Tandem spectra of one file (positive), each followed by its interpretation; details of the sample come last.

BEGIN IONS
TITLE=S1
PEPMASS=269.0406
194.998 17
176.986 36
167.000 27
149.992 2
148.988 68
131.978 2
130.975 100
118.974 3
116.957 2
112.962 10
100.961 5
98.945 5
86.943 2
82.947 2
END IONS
Likely inorganic or metal-containing ion. RT = 574 s

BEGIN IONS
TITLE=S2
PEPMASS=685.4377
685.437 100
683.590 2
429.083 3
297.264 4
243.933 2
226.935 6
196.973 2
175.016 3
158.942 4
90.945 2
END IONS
Best ion formula, uncertain: C42H63NaO4P+. This ion alone may not settle the call. RT = 538 s

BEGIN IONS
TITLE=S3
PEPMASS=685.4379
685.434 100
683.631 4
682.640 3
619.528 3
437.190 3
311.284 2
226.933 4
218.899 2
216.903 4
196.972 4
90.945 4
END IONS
Best ion formula, uncertain: C42H63NaO4P+. This ion alone may not settle the call. RT = 539 s

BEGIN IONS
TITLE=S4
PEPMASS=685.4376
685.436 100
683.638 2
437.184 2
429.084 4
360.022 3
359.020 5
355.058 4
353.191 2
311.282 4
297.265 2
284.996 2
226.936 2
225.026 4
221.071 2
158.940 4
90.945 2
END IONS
Composition C42H63NaO4P+; not identified further. This ion alone may not settle the call. RT = 533 s

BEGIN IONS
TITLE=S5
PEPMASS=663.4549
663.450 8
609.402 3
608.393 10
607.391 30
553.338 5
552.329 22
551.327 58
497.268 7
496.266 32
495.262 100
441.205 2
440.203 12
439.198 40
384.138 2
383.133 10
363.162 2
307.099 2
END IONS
Composition C42H64O4P+; not identified further. This scan alone may not settle the call. RT = 503 s

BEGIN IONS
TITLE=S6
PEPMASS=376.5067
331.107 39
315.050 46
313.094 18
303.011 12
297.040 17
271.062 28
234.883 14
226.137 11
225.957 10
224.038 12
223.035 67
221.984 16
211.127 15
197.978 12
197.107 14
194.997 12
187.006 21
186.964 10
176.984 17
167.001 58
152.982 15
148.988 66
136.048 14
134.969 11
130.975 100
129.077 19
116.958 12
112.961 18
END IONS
Likely inorganic or metal-containing ion. This scan alone may not settle the call. RT = 577 s

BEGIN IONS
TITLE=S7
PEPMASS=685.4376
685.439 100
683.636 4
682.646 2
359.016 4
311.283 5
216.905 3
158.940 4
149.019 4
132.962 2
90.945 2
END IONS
Best ion formula, uncertain: C42H63NaO4P+. This ion alone may not settle the call. RT = 536 s

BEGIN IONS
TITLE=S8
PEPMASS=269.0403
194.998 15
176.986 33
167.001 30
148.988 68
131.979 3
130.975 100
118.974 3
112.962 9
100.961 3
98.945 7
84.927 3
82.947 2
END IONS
Likely inorganic or metal-containing ion. RT = 572 s

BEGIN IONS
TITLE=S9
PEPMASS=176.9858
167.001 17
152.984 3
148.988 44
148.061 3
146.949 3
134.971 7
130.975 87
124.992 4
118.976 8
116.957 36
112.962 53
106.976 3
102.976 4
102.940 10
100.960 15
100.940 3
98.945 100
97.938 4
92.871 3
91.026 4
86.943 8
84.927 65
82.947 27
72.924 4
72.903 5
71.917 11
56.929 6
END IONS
Likely inorganic or metal-containing ion. RT = 570 s

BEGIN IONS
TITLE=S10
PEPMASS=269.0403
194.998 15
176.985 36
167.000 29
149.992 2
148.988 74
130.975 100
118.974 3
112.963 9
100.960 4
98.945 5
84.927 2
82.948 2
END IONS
Likely inorganic or metal-containing ion. RT = 571 s

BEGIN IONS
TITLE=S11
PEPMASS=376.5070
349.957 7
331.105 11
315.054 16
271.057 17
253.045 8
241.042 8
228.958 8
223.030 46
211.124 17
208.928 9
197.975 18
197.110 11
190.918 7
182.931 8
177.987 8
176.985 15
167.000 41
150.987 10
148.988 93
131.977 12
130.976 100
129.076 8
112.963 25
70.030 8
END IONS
Likely inorganic or metal-containing ion. This scan alone may not settle the call. RT = 579 s

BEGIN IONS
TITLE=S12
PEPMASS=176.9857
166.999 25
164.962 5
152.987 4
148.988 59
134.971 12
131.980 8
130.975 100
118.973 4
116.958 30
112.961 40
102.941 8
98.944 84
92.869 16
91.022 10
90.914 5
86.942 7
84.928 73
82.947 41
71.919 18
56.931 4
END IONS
Likely inorganic or metal-containing ion. RT = 569 s

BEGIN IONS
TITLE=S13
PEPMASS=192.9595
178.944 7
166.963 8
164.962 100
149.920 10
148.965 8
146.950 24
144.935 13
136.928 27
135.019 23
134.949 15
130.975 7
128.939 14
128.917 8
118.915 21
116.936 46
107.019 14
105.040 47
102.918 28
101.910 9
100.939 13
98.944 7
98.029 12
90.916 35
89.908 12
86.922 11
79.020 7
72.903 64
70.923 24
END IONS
Likely inorganic or metal-containing ion. RT = 577 s

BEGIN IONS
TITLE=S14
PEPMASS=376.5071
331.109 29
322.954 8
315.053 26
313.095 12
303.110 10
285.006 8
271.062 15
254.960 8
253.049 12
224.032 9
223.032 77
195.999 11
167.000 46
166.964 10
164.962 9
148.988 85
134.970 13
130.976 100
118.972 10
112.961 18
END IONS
Likely inorganic or metal-containing ion. This scan alone may not settle the call. RT = 574 s

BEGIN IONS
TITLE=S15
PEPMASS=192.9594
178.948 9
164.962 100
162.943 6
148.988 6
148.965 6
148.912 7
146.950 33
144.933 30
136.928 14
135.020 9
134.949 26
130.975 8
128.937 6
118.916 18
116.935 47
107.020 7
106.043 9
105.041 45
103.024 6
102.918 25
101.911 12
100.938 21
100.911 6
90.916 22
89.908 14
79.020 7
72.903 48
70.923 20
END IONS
Likely inorganic or metal-containing ion. RT = 579 s

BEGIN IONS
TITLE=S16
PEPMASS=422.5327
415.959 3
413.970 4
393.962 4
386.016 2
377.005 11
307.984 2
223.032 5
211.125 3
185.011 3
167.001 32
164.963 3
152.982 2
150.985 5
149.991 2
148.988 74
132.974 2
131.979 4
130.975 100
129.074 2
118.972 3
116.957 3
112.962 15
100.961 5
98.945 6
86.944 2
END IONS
Likely inorganic or metal-containing ion. RT = 581 s

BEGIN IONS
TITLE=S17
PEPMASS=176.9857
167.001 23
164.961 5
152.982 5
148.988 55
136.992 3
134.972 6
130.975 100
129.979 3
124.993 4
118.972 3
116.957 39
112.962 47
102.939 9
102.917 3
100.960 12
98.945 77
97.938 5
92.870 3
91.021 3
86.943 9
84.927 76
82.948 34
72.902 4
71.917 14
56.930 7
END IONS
Likely inorganic or metal-containing ion. RT = 573 s

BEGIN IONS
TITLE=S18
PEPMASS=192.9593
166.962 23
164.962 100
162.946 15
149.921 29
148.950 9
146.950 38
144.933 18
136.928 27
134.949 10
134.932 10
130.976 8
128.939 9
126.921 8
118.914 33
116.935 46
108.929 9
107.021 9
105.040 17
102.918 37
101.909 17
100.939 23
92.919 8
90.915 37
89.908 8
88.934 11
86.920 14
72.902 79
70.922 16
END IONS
Likely inorganic or metal-containing ion. RT = 569 s

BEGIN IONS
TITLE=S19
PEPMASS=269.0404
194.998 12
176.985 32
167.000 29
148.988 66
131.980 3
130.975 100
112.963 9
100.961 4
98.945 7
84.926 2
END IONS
Likely inorganic or metal-containing ion. RT = 569 s

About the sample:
Organism or sample type: Staphylococcus sp.
Acquired on: impact HD
Extract: SPE HLB, 100% MeOH elution
Material: culture extract of skin isolate
Medium: TSB
Setting: human skin isolate
Dataset: Human Skin Microbiome Isolates
